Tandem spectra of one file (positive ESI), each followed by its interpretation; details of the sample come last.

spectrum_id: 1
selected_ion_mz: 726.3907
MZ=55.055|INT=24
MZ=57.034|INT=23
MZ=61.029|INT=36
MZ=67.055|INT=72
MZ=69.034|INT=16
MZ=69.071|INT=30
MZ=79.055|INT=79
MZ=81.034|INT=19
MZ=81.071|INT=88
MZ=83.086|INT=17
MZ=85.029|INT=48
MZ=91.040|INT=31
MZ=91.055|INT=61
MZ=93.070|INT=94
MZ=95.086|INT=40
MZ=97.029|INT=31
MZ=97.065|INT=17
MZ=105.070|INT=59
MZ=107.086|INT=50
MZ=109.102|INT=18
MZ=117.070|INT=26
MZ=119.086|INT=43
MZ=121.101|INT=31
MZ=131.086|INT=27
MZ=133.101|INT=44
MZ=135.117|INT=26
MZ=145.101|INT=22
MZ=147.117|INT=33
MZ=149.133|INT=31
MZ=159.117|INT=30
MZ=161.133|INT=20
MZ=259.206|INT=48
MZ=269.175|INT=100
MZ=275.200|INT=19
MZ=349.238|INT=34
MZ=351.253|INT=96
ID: Tentative composition C33H60NO16+. Estimated probability 0.56. CE 27.5.
Peak assignments: 55.055: C4H7+; 57.034: C3H5O+; 61.029: C2H5O2+; 67.055: C5H7+; 69.034: C4H5O+; 69.071: C5H9+; 79.055: C6H7+; 81.034: C5H5O+; 81.071: C6H9+; 83.086: C6H11+; 85.029: C4H5O2+; 91.040: C3H7O3+; 91.055: C7H7+; 93.070: C7H9+; 95.086: C7H11+; 97.029: C5H5O2+; 97.065: C6H9O+; 105.070: C8H9+; 107.086: C8H11+; 109.102: C8H13+; 117.070: C9H9+; 119.086: C9H11+; 121.101: C9H13+; 131.086: C10H11+; 133.101: C10H13+; 135.117: C10H15+; 145.101: C11H13+; 147.117: C11H15+; 149.133: C11H17+; 159.117: C12H15+; 161.133: C12H17+; 259.206: C18H27O+; 269.175: C15H25O4+; 275.200: C18H27O2+; 349.238: C21H33O4+; 351.253: C21H35O4+

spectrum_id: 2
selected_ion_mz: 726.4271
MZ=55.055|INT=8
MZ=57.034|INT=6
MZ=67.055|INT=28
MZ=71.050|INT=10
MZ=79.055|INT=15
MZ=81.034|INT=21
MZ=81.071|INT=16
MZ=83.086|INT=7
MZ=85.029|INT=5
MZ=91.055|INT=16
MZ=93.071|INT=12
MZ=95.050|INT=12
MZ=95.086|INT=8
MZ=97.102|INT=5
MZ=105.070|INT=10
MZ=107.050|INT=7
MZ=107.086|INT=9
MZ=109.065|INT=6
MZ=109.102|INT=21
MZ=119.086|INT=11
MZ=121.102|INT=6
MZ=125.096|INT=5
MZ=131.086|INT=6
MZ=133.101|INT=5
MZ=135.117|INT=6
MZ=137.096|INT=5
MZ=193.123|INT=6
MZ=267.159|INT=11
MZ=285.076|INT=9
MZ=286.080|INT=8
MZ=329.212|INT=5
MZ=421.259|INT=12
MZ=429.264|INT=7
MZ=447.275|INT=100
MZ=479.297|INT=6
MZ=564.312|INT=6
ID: Small ions: 137.096 C9H13O+, 135.117 C10H15+, 133.101 C10H13+, 131.086 C10H11+, 121.102 C9H13+, 119.086 C9H11+, 109.102 C8H13+, 109.065 C7H9O+, 107.086 C8H11+, 107.050 C7H7O+, 105.070 C8H9+, 97.102 C7H13+, 95.086 C7H11+, 95.050 C6H7O+, 93.071 C7H9+, 91.055 C7H7+, 83.086 C6H11+, 81.071 C6H9+, 81.034 C5H5O+. No formula scored well. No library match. CE 27.5.

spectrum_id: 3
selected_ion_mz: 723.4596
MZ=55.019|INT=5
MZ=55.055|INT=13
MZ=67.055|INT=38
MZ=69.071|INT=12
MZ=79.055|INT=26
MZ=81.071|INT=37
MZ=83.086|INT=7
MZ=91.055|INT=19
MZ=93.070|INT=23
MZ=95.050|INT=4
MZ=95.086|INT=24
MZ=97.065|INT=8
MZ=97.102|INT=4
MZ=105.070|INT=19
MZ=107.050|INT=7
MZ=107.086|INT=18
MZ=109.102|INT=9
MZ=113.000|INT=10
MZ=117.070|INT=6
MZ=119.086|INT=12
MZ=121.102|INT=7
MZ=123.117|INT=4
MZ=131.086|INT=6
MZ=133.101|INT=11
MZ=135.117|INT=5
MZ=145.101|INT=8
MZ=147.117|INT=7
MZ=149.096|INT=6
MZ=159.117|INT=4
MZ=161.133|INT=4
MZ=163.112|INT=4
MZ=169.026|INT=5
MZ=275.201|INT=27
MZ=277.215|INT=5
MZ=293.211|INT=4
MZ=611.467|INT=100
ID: Small ions: 149.096 C10H13O+, 147.117 C11H15+, 145.101 C11H13+, 135.117 C10H15+, 133.101 C10H13+, 131.086 C10H11+, 121.102 C9H13+, 119.086 C9H11+, 117.070 C9H9+, 109.102 C8H13+, 107.086 C8H11+, 107.050 C7H7O+, 105.070 C8H9+, 97.065 C6H9O+, 95.086 C7H11+, 93.070 C7H9+, 91.055 C7H7+, 83.086 C6H11+, 81.071 C6H9+. No formula scored well. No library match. CE 27.5.

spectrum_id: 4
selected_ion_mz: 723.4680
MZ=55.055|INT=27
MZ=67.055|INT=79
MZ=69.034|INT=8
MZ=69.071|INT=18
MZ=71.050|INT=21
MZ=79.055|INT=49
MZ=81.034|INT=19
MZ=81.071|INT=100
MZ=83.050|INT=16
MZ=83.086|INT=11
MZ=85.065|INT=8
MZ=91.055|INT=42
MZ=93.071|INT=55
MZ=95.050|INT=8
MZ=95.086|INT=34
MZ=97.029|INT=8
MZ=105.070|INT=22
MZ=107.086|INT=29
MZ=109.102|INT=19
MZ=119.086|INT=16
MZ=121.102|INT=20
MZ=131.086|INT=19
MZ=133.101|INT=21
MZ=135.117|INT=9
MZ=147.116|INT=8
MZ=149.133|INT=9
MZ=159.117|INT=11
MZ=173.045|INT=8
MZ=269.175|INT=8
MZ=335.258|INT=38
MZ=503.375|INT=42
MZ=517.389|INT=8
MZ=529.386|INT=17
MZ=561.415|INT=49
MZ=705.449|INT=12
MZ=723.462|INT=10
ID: Tentative composition C40H67O11+. Estimated probability 0.56. CE 27.5.
Peak assignments: 55.055: C4H7+; 67.055: C5H7+; 69.034: C4H5O+; 69.071: C5H9+; 71.050: C4H7O+; 79.055: C6H7+; 81.034: C5H5O+; 81.071: C6H9+; 83.050: C5H7O+; 83.086: C6H11+; 85.065: C5H9O+; 91.055: C7H7+; 93.071: C7H9+; 95.050: C6H7O+; 95.086: C7H11+; 97.029: C5H5O2+; 105.070: C8H9+; 107.086: C8H11+; 109.102: C8H13+; 119.086: C9H11+; 121.102: C9H13+; 131.086: C10H11+; 133.101: C10H13+; 135.117: C10H15+; 147.116: C11H15+; 149.133: C11H17+; 159.117: C12H15+; 173.045: C7H9O5+; 269.175: C15H25O4+; 335.258: C21H35O3+; 503.375: C31H51O5+; 517.389: C32H53O5+; 561.415: C34H57O6+; 723.462: C40H67O11+ precursor

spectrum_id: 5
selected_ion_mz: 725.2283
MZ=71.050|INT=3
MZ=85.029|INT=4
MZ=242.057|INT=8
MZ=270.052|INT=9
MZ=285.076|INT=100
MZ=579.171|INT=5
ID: [M+H]+ of C33H40O18; a weak lead is Acacetin 7-O-, COc1ccc(-c2cc(=O)c3c(O)cc(OC4OC(COC5OC(C)C(O)C(O)C5O)C(O)C(O)C4OC4OCC(O)C(O)C4O)cc3o2)cc1 or something close to it. Likely class: Flavonoids. Estimated probability 0.64. CE 27.5.
Structure candidates for C33H40O18 [M+H]+, most likely first: 0.64 Acacetin 7-O-, COc1ccc(-c2cc(=O)c3c(O)cc(OC4OC(COC5OC(C)C(O)C(O)C5O)C(O)C(O)C4OC4OCC(O)C(O)C4O)cc3o2)cc1; 0.04 COc1ccc(-c2cc(=O)c3c(O)cc(OC4OC(COC5OCC(O)C(O)C5O)C(O)C(O)C4OC4OC(C)C(O)C(O)C4O)cc3o2)cc1 (in silico); 0.32 something else
Peak assignments: 285.076: C16H13O5+; 579.171: C27H31O14+

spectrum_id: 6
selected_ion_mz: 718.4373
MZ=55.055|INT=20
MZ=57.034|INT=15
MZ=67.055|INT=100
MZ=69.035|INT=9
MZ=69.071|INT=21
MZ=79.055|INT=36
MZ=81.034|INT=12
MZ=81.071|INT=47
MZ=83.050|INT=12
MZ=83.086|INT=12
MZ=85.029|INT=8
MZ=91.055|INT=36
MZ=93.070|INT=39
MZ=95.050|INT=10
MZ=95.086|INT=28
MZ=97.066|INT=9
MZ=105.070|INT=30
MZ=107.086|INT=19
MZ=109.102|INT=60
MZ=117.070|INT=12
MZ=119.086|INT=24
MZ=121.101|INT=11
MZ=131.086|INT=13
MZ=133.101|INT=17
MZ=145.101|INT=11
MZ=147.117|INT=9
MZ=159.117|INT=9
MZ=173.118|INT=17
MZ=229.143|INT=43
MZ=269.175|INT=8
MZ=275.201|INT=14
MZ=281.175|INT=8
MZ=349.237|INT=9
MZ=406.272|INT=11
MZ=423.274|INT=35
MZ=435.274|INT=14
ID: C36H64NO13+; most likely C36H60O13 as [M+NH4]+. No structure assigned. Estimated probability 0.76. CE 27.5.
Peak assignments: 55.055: C4H7+; 57.034: C3H5O+; 67.055: C5H7+; 69.035: C4H5O+; 69.071: C5H9+; 79.055: C6H7+; 81.034: C5H5O+; 81.071: C6H9+; 83.050: C5H7O+; 83.086: C6H11+; 85.029: C4H5O2+; 91.055: C7H7+; 93.070: C7H9+; 95.050: C6H7O+; 95.086: C7H11+; 97.066: C6H9O+; 105.070: C8H9+; 107.086: C8H11+; 109.102: C8H13+; 117.070: C9H9+; 119.086: C9H11+; 121.101: C9H13+; 131.086: C10H11+; 133.101: C10H13+; 145.101: C11H13+; 147.117: C11H15+; 159.117: C12H15+; 173.118: C9H17O3+; 229.143: C12H21O4+; 269.175: C15H25O4+; 275.201: C18H27O2+; 281.175: C16H25O4+; 349.237: C21H33O4+; 406.272: C24H38O5+•; 423.274: C24H39O6+; 435.274: C25H39O6+

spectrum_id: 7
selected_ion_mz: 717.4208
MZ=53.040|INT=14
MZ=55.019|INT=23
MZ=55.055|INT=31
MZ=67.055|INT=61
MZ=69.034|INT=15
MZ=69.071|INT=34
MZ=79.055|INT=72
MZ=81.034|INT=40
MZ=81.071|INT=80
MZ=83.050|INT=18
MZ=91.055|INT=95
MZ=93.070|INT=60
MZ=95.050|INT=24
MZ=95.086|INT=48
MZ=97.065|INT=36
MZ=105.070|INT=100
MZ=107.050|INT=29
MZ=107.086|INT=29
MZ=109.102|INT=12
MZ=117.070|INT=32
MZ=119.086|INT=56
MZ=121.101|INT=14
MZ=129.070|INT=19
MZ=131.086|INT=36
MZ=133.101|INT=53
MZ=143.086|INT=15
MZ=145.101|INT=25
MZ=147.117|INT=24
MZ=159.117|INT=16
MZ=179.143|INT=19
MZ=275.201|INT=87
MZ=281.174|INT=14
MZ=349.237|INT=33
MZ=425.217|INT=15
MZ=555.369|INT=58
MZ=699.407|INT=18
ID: Precursor loses C6H10O5 to 555.369. Candidate ion formulas, none certain: C40H61O11+, score 0.77. The first would be C40H60O11 as [M+H]+. Assuming C40H61O11+: assigned ions: 555.369 C34H51O6+, 425.217 C22H33O8+, 349.237 C21H33O4+, 281.174 C16H25O4+, 275.201 C18H27O2+, 179.143 C12H19O+, 159.117 C12H15+, 147.117 C11H15+, 145.101 C11H13+, 143.086 C11H11+, 133.101 C10H13+, 131.086 C10H11+, 129.070 C10H9+, 121.101 C9H13+, 119.086 C9H11+, 117.070 C9H9+, 109.102 C8H13+, 107.086 C8H11+, 107.050 C7H7O+, 105.070 C8H9+, 97.065 C6H9O+, 95.086 C7H11+, 95.050 C6H7O+, 93.070 C7H9+, 91.055 C7H7+, 83.050 C5H7O+, 81.071 C6H9+, 81.034 C5H5O+, 79.055 C6H7+, 69.071 C5H9+, 69.034 C4H5O+, 67.055 C5H7+, 55.055 C4H7+, 55.019 C3H3O+, 53.040 C4H5+. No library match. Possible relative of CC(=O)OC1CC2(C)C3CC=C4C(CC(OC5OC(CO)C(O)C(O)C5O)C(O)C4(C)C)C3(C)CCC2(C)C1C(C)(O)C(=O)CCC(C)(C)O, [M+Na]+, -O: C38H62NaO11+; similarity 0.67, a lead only. CE 27.5.

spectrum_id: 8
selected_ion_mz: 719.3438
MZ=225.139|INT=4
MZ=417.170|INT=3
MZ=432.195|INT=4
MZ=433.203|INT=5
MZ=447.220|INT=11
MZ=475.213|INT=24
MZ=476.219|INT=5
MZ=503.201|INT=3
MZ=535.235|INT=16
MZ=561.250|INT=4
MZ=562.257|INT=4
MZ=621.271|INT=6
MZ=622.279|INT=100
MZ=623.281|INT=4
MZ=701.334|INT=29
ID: Precursor loses H2O to 701.334. Candidate ion formulas, none certain: C40H49F2N4O4S+, score 0.74; C42H47N4O7+, score 0.21. The first would be C40H48F2N4O4S as [M+H]+. Assuming C40H49F2N4O4S+: main product ions: 701.334 C40H47F2N4O3S+, 432.195 C22H30N3O4S+. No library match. CE 27.5.

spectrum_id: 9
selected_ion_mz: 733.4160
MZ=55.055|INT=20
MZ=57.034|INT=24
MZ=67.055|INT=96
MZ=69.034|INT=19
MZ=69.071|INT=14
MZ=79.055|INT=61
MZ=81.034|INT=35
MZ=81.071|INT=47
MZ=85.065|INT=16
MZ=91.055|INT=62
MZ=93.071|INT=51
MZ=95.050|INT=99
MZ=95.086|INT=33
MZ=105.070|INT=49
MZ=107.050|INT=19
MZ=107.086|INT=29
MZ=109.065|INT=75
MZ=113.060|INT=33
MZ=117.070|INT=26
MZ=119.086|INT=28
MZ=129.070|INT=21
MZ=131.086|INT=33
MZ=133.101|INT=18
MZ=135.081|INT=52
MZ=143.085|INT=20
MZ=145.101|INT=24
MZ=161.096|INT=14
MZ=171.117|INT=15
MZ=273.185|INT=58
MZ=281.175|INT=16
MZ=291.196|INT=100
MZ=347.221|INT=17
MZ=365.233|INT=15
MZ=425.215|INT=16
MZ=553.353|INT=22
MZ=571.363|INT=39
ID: Precursor loses C6H10O5 to 571.363, C6H12O6 to 553.353. Small ions: 171.117 C13H15+, 145.101 C11H13+, 143.085 C11H11+, 135.081 C9H11O+, 133.101 C10H13+, 131.086 C10H11+, 129.070 C10H9+, 119.086 C9H11+, 117.070 C9H9+, 113.060 C6H9O2+, 109.065 C7H9O+, 107.086 C8H11+, 107.050 C7H7O+, 105.070 C8H9+, 95.086 C7H11+, 95.050 C6H7O+, 93.071 C7H9+, 91.055 C7H7+, 85.065 C5H9O+, 81.071 C6H9+, 81.034 C5H5O+. No formula scored well. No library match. CE 27.5.

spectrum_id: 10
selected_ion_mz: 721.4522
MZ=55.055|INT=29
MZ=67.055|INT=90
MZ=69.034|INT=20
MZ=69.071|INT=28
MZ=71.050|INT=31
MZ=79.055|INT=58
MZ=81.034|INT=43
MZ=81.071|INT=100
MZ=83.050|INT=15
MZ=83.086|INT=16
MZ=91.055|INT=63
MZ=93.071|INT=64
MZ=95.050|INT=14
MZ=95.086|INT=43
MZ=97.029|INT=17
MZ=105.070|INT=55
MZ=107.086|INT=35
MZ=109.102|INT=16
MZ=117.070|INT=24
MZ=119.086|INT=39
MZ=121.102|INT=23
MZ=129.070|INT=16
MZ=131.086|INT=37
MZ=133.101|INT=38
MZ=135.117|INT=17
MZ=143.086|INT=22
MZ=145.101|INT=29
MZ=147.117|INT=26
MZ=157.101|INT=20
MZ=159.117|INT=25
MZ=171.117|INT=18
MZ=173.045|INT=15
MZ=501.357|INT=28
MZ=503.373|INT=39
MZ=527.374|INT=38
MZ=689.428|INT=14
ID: Tentative composition C40H65O11+. Estimated probability 0.56. CE 27.5.
Peak assignments: 55.055: C4H7+; 67.055: C5H7+; 69.034: C4H5O+; 69.071: C5H9+; 71.050: C4H7O+; 79.055: C6H7+; 81.034: C5H5O+; 81.071: C6H9+; 83.050: C5H7O+; 83.086: C6H11+; 91.055: C7H7+; 93.071: C7H9+; 95.050: C6H7O+; 95.086: C7H11+; 97.029: C5H5O2+; 105.070: C8H9+; 107.086: C8H11+; 109.102: C8H13+; 117.070: C9H9+; 119.086: C9H11+; 121.102: C9H13+; 129.070: C10H9+; 131.086: C10H11+; 133.101: C10H13+; 135.117: C10H15+; 143.086: C11H11+; 145.101: C11H13+; 147.117: C11H15+; 157.101: C12H13+; 159.117: C12H15+; 171.117: C13H15+; 173.045: C7H9O5+; 501.357: C31H49O5+; 503.373: C31H51O5+; 527.374: C33H51O5+; 689.428: C39H61O10+ (CH4O lost)

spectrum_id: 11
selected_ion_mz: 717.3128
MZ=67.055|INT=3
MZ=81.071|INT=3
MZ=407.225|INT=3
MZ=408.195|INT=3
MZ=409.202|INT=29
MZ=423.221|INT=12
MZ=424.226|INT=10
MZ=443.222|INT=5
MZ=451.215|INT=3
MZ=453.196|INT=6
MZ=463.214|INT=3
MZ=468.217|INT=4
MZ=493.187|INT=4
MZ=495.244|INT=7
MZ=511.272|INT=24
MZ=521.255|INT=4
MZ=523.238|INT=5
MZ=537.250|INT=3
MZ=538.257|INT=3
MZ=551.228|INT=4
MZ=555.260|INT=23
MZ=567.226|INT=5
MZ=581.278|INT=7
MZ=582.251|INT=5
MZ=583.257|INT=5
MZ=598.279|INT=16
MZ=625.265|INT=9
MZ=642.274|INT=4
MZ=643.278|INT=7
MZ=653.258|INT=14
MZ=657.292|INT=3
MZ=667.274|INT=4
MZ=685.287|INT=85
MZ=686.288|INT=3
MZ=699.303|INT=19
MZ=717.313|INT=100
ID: Tentative composition C38H45N4O10+. Estimated probability 0.67. CE 27.5.
Structure candidates for C38H44N4O10 [M+H]+, most likely first: 0.11 COC(=O)CCc1c(CC(=O)OC)c2cc3nc(cc4nc(cc5[nH]c(cc1[nH]2)c(CCC(=O)OC)c5CC(=O)OC)C(C)(O)C4(C)O)C(C)=C3C; 0.07 COC(=O)CCc1c(CC(=O)OC)c2cc3nc(cc4[nH]c(cc5nc(cc1[nH]2)C(O)(CCC(=O)OC)C5(O)CC(=O)OC)c(C)c4C)C(C)=C3C; 0.82 something else
Peak assignments: 468.217: C30H30NO4+; 495.244: C35H31N2O+; 523.238: C36H31N2O2+; 582.251: C35H36NO7+; 583.257: C33H35N4O6+; 643.278: C35H39N4O8+ (C3H6O2 lost); 657.292: C36H41N4O8+ (C2H4O2 lost); 685.287: C37H41N4O9+ (CH4O lost); 699.303: C38H43N4O9+ (H2O lost); 717.313: C38H45N4O10+ precursor

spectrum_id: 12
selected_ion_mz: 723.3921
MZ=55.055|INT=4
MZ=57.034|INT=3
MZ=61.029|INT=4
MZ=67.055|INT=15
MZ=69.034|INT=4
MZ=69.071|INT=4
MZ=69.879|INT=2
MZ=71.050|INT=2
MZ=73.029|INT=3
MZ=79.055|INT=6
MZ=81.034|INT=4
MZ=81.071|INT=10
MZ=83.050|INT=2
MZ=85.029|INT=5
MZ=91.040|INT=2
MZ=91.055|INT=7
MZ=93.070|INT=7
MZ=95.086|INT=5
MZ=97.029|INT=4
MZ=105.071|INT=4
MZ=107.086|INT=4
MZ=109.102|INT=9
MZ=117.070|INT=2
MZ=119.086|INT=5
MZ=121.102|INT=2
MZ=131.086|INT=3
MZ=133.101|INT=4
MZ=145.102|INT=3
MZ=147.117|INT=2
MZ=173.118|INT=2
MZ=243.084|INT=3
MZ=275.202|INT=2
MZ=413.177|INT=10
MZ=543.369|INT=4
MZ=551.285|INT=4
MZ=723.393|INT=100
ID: Small ions: 173.118 C9H17O3+, 147.117 C11H15+, 145.102 C11H13+, 133.101 C10H13+, 131.086 C10H11+, 121.102 C9H13+, 119.086 C9H11+, 117.070 C9H9+, 109.102 C8H13+, 107.086 C8H11+, 105.071 C8H9+, 97.029 C5H5O2+, 95.086 C7H11+, 93.070 C7H9+, 91.055 C7H7+, 91.040 C3H7O3+, 79.055 C6H7+, 71.050 C4H7O+. No formula scored well. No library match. CE 27.5.

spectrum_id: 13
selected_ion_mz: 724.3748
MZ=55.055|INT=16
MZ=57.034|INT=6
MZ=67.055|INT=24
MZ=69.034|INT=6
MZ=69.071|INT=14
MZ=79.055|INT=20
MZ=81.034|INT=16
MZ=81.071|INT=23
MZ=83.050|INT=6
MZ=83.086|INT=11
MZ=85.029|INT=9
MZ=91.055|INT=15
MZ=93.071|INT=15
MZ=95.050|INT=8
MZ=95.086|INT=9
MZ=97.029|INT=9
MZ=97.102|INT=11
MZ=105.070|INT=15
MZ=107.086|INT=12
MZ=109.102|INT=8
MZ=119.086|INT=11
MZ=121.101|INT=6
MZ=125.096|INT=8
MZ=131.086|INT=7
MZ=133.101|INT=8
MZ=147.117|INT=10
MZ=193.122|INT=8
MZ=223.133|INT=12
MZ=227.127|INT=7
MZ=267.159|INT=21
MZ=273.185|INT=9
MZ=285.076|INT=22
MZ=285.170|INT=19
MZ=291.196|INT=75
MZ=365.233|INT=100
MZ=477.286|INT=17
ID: C33H58NO16+; most likely C33H54O16 as [M+NH4]+. No structure assigned. Estimated probability 0.76. CE 27.5.
Peak assignments: 55.055: C4H7+; 57.034: C3H5O+; 67.055: C5H7+; 69.034: C4H5O+; 69.071: C5H9+; 79.055: C6H7+; 81.034: C5H5O+; 81.071: C6H9+; 83.050: C5H7O+; 83.086: C6H11+; 85.029: C4H5O2+; 91.055: C7H7+; 93.071: C7H9+; 95.050: C6H7O+; 95.086: C7H11+; 97.029: C5H5O2+; 97.102: C7H13+; 105.070: C8H9+; 107.086: C8H11+; 109.102: C8H13+; 119.086: C9H11+; 121.101: C9H13+; 125.096: C8H13O+; 131.086: C10H11+; 133.101: C10H13+; 147.117: C11H15+; 193.122: C12H17O2+; 223.133: C13H19O3+; 227.127: C12H19O4+; 267.159: C15H23O4+; 273.185: C18H25O2+; 285.076: C16H13O5+; 285.170: C15H25O5+; 291.196: C18H27O3+; 365.233: C21H33O5+

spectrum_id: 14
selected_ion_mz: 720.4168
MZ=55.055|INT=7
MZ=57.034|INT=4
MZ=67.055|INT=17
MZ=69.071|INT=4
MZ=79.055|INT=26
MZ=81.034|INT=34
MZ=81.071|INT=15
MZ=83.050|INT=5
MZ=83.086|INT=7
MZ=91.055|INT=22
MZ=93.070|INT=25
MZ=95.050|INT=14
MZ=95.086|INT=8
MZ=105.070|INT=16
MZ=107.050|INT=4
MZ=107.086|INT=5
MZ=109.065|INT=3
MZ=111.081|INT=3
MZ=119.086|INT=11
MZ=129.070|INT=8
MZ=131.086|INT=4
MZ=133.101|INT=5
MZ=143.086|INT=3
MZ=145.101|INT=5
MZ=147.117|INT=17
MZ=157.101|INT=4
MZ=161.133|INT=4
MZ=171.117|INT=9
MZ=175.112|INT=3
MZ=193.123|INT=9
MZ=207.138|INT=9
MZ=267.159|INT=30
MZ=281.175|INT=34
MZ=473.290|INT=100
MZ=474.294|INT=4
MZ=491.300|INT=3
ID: Tentative composition C35H62NO14+. Estimated probability 0.81. CE 27.5.
Peak assignments: 55.055: C4H7+; 57.034: C3H5O+; 67.055: C5H7+; 79.055: C6H7+; 81.034: C5H5O+; 81.071: C6H9+; 83.050: C5H7O+; 83.086: C6H11+; 91.055: C7H7+; 93.070: C7H9+; 95.050: C6H7O+; 95.086: C7H11+; 105.070: C8H9+; 107.050: C7H7O+; 107.086: C8H11+; 119.086: C9H11+; 129.070: C10H9+; 131.086: C10H11+; 133.101: C10H13+; 145.101: C11H13+; 147.117: C11H15+; 161.133: C12H17+; 171.117: C13H15+; 193.123: C12H17O2+; 207.138: C13H19O2+; 267.159: C15H23O4+; 281.175: C16H25O4+

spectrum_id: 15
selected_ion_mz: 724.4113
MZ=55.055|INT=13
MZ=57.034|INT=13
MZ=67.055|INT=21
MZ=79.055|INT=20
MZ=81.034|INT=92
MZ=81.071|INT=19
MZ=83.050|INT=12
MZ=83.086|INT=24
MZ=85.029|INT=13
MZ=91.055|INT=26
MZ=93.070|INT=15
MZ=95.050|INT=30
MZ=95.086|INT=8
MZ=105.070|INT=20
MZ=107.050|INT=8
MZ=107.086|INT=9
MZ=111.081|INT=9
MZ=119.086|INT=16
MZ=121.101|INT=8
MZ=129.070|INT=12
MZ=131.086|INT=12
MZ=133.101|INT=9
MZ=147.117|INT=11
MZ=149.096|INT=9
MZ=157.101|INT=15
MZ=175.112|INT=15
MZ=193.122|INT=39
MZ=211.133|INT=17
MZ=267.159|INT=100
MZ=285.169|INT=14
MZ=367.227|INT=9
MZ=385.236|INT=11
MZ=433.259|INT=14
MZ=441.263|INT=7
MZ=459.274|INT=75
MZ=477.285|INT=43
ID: Small ions: 157.101 C12H13+, 149.096 C10H13O+, 147.117 C11H15+, 133.101 C10H13+, 131.086 C10H11+, 129.070 C10H9+, 121.101 C9H13+, 119.086 C9H11+, 111.081 C7H11O+, 107.086 C8H11+, 107.050 C7H7O+, 105.070 C8H9+, 95.086 C7H11+, 95.050 C6H7O+, 93.070 C7H9+, 91.055 C7H7+, 85.029 C4H5O2+, 83.086 C6H11+, 83.050 C5H7O+, 81.071 C6H9+, 81.034 C5H5O+, 79.055 C6H7+. No formula scored well. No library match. CE 27.5.

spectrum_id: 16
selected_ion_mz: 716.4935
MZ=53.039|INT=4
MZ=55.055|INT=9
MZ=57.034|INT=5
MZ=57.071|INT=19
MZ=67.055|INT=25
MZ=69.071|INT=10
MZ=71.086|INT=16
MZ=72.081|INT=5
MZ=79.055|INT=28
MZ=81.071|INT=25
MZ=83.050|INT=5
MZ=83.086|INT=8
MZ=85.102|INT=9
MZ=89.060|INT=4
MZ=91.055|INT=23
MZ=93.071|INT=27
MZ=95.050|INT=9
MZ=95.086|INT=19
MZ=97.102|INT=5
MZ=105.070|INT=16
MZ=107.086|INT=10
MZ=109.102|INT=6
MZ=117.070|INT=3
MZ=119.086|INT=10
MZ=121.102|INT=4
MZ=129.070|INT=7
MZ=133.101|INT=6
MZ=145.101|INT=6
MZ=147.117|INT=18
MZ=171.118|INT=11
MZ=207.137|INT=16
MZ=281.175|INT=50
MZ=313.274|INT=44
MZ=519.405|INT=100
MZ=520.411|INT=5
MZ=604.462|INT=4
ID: Small ions: 171.118 C13H15+, 147.117 C11H15+, 133.101 C10H13+, 129.070 C10H9+, 119.086 C9H11+, 109.102 C8H13+, 107.086 C8H11+, 105.070 C8H9+, 97.102 C7H13+, 95.086 C7H11+, 95.050 C6H7O+, 93.071 C7H9+, 91.055 C7H7+, 85.102 C6H13+, 83.086 C6H11+, 72.081 C4H10N+. No formula scored well. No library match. CE 27.5.

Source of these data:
Organism listed for the study: Robinia pseudoacacia
Mass spectrometer: Q Exactive
Project: Reference metabolome of Robinia pseudoacacia, several tissues, redundant spectra removed
